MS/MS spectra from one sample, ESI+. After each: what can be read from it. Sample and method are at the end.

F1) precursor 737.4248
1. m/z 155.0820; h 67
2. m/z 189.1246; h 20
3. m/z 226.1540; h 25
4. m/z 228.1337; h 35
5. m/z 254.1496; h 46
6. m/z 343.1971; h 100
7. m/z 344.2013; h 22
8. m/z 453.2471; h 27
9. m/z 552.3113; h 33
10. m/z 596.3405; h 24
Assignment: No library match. Formula: undetermined. By mass alone: 155.0820 C7H11N2O2+. Elutes at 4.4 min.

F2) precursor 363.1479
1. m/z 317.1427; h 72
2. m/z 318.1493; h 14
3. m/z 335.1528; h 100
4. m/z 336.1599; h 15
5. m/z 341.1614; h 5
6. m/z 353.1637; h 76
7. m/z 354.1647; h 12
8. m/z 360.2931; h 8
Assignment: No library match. Formula: undetermined. Mass differences fit CO to 335.1528, CH2O2 to 317.1427. Elutes at 6.5 min.

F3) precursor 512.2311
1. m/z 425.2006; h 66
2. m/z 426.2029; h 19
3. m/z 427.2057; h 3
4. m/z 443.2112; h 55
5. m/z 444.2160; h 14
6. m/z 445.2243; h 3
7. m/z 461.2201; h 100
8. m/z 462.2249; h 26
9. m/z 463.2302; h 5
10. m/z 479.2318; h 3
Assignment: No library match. Candidate ion formulas, none certain: C25H38NO8S+ (82% of fragment height). Elutes at 5.7 min.

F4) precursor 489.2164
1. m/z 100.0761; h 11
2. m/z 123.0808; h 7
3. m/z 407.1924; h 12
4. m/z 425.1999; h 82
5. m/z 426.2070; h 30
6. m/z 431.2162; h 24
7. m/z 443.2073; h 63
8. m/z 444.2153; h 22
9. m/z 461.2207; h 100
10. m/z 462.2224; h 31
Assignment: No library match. Formula: undetermined. Mass differences fit CO to 461.2207, CH2O2 + H2O to 425.1999. By mass alone: 123.0808 C8H11O+, 100.0761 C5H10NO+. Elutes at 5.7 min.

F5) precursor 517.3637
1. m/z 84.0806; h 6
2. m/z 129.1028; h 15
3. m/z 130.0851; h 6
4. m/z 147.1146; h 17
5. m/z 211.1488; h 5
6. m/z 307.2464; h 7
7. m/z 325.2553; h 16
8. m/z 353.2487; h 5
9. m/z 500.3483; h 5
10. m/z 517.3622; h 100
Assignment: Best ion formula, uncertain: C30H49N2O5+. Elutes at 4.8 min.

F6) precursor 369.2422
1. m/z 145.1014; h 51; assignment C11H13+
2. m/z 163.1122; h 31; assignment C11H15O+
3. m/z 197.1322; h 25; assignment C15H17+
4. m/z 199.1484; h 48; assignment C15H19+
5. m/z 213.1647; h 21; assignment C16H21+
6. m/z 305.2247; h 24
7. m/z 323.2382; h 100
8. m/z 324.2377; h 22
9. m/z 351.2305; h 21; assignment C24H31O2+
10. m/z 369.2407; h 19; assignment precursor
Assignment: The ion is C24H33O3+. Class: Steroids and steroid derivatives. Estimated probability 1.00. Elutes at 5.7 min.
Structure candidates for C24H34O4 [M+H-H2O]+, most likely first: 17% 3,12-Dioxochol-4-en-24-oic Acid, CC(CCC(=O)O)C1CCC2C3CCC4=CC(=O)CCC4(C)C3CC(=O)C12C; 83% other

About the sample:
Organism or sample type: Acinonyx jubatus
MS platform: maXis
Material: feces
Health: healthy
Treatment: diet change to new meat diet
Method: C18 positive ESI maXis
Time: Day 3
Project: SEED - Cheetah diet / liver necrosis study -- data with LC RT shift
